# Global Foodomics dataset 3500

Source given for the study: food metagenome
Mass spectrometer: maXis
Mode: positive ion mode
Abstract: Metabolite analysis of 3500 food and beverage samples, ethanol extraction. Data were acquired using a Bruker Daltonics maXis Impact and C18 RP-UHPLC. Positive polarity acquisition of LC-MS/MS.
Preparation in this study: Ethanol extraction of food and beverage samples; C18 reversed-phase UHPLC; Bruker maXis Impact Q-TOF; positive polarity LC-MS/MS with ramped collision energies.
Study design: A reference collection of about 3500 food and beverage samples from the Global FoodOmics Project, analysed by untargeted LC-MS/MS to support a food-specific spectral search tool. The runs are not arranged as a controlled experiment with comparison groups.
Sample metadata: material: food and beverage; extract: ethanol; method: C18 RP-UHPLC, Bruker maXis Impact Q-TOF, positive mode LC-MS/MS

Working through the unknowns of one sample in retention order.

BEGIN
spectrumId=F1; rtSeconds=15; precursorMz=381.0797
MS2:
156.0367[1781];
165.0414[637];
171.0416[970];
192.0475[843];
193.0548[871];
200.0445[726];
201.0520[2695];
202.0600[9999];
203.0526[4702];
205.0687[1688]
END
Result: Best ion formula, uncertain: C15H18NaO10+. A better scan would help confirm this.
Fragment ions: 171.0416 C9H8NaO2+; 201.0520 C10H10NaO3+ (C5H8O7 lost); 202.0600 C10H11NaO3+•; 203.0526 C6H12NaO6+ (C9H6O4 lost)

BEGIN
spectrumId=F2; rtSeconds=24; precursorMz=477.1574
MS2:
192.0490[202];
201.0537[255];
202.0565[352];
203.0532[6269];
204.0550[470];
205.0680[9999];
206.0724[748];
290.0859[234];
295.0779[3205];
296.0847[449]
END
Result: Best ion formula, uncertain: C18H30NaO13+. Another ion of the same compound would help confirm this.
Fragment ions: 203.0532 C6H12NaO6+; 205.0680 C6H14NaO6+; 295.0779 C12H16NaO7+ (C6H14O6 lost)

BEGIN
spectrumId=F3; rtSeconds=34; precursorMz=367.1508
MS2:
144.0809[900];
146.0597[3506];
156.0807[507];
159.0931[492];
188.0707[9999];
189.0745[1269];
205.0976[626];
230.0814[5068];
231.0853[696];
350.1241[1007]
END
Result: Tentatively 1-beta-D-Glucopyranosyl-L-tryptophan, NC(Cc1cn(C2OC(CO)C(O)C(O)C2O)c2ccccc12)C(=O)O or a related isomer (C17H22N2O7, [M+H]+).
Ranked candidates for C17H22N2O7 [M+H]+: Tryptophan 2-C-mannoside, NC(Cc1c(C2OC(CO)C(O)C(O)C2O)[nH]c2ccccc12)C(=O)O, p=29%; 1-beta-D-Glucopyranosyl-L-tryptophan, NC(Cc1cn(C2OC(CO)C(O)C(O)C2O)c2ccccc12)C(=O)O, p=9%; NC(Cc1c[nH]c2ccccc12)C(=O)OC1C(O)OC(CO)C(O)C1O, p=4%; not listed, p=58%
Fragment ions: 144.0809 C10H10N+; 146.0597 C9H8NO+; 156.0807 C11H10N+; 188.0707 C11H10NO2+ (C6H13NO5 lost); 205.0976 C11H13N2O2+ (C6H10O5 lost); 230.0814 C13H12NO3+ (C4H11NO4 lost); 350.1241 C17H20NO7+ (NH3 lost)

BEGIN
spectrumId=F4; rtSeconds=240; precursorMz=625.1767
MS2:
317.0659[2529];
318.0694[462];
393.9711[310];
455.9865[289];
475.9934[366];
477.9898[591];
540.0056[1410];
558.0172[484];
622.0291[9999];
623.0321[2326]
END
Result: Composition C28H33O16+; not identified further. Much of the strong signal is not assigned to this ion.

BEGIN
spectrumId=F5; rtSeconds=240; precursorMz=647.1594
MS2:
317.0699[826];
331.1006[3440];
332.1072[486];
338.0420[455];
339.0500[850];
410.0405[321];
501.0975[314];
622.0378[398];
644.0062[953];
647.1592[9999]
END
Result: Likely formula C28H32O16 ([M+Na]+, ion C28H32NaO16+). Likely class: Flavonoids.
Ranked candidates for C28H32O16 [M+Na]+: Isorhamnetin 3-O-neohesperidoside, COc1cc(-c2oc3cc(O)cc(O)c3c(=O)c2OC2OC(CO)C(O)C(O)C2OC2OC(C)C(O)C(O)C2O)ccc1O, p=6%; 7-O-Methylrutin, COc1cc(O)c2c(=O)c(OC3OC(COC4OC(C)C(O)C(O)C4O)C(O)C(O)C3O)c(-c3ccc(O)c(O)c3)oc2c1, p=4%; not listed, p=90%
Fragment ions: 317.0699 C9H17O12+; 338.0420 C18H10O7+•; 339.0500 C18H11O7+; 501.0975 C22H22NaO12+ (C6H10O4 lost); 647.1592 C28H32NaO16+ precursor

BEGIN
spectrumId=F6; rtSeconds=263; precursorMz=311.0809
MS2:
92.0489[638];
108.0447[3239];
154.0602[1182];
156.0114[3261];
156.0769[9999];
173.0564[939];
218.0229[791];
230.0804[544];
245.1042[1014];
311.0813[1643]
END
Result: [M+H]+ of C12H14N4O4S, probably Sulfadimethoxine, COc1cc(NS(=O)(=O)c2ccc(N)cc2)nc(OC)n1.
Ranked candidates for C12H14N4O4S [M+H]+: Sulfadimethoxine, COc1cc(NS(=O)(=O)c2ccc(N)cc2)nc(OC)n1, p=79%; sulphamoprine, COc1cc(OC)nc(NS(=O)(=O)c2ccc(N)cc2)n1, p=9%; Sulfadoxine, COc1ncnc(NS(=O)(=O)c2ccc(N)cc2)c1OC, p=5%; not listed, p=7%
Fragment ions: 92.0489 C6H6N+ from *c1ccc(N)cc1; 108.0447 C6H6NO+; 154.0602 C6H8N3O2+ from *Nc1cc(OC)nc(OC)n1; 156.0114 C6H6NO2S+ from *S(=O)(=O)c1ccc(N)cc1; 156.0769 C6H10N3O2+ from *Nc1cc(OC)nc(OC)n1; 173.0564 C6H9N2O4+ (C6H6N2S lost); 218.0229 C6H8N3O4S+ from *S(=O)(=O)Nc1cc(OC)nc(OC)n1; 245.1042 C12H13N4O2+ (H2O2S lost); 311.0813 C12H15N4O4S+ precursor

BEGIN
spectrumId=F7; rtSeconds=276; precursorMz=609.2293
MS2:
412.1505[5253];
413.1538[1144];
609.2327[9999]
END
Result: Likely formula C31H38O11 ([M+Na]+, ion C31H38NaO11+). A better scan would help confirm this.
Ranked candidates for C31H38O11 [M+Na]+: COc1cc(C(O)C(CO)Oc2c(OC)cc(C3Oc4c(OC)cc(CCCO)cc4C3CO)cc2OC)ccc1O, p=9%; COc1cc(CC2COC(c3cc(OC)c(OC(CO)C(O)c4ccc(O)c(OC)c4)c(OC)c3)C2CO)ccc1O, p=5%; COc1ccc(C(O)C(CO)Oc2c(OC)cc(C3Oc4c(OC)cc(CCCO)cc4C3CO)cc2OC)cc1O, p=3%; not listed, p=83%

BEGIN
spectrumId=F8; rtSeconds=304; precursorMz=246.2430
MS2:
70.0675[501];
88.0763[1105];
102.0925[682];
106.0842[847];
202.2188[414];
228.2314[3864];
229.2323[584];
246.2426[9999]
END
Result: Composition C14H32NO2+; not identified further. A better scan would help confirm this.
Ranked candidates: 2-[decyl(2-hydroxyethyl)amino]ethanol, CCCCCCCCCCN(CCO)CCO as [M+H]+, p=9%; Myristic acid, CCCCCCCCCCCCCC(=O)O as [M+NH4]+, p=6%; not listed, p=85%
Fragment ions: 88.0763 C4H10NO+ (C10H22O lost); 228.2314 C14H30NO+ (H2O lost); 246.2426 C14H32NO2+ precursor

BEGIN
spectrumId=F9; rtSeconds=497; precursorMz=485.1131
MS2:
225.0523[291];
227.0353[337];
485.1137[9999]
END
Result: Composition C23H21F3N2NaO3S+; not identified further. Another ion of the same compound would help confirm this.
Fragment ions: 227.0353 C8H10F3O2S+; 485.1137 C23H21F3N2NaO3S+ precursor

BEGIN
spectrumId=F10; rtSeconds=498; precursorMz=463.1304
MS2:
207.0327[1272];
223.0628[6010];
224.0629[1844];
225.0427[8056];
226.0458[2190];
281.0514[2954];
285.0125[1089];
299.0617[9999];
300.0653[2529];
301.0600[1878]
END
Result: No annotation.

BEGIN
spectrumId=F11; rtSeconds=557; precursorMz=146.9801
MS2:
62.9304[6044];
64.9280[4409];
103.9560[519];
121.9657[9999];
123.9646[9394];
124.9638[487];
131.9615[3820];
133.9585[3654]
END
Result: Likely inorganic or metal-containing ion.

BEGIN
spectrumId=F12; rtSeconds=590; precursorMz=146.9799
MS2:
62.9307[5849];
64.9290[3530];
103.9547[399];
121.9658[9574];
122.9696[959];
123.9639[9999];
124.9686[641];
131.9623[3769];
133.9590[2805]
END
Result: Likely inorganic or metal-containing ion.

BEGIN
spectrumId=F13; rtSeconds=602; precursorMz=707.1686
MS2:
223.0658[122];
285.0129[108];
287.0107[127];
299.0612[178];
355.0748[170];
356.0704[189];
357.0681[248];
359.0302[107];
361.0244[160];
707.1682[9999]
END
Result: Likely siloxane background ion. A better scan would help confirm this.

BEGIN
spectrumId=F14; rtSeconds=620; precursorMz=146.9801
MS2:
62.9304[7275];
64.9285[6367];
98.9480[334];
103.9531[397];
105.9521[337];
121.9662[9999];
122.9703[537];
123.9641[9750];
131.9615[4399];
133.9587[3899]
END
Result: Likely inorganic or metal-containing ion.

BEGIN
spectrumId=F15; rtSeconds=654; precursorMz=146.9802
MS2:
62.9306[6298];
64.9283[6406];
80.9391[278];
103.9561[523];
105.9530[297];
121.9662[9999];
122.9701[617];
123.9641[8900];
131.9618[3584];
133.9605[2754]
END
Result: Likely inorganic or metal-containing ion.
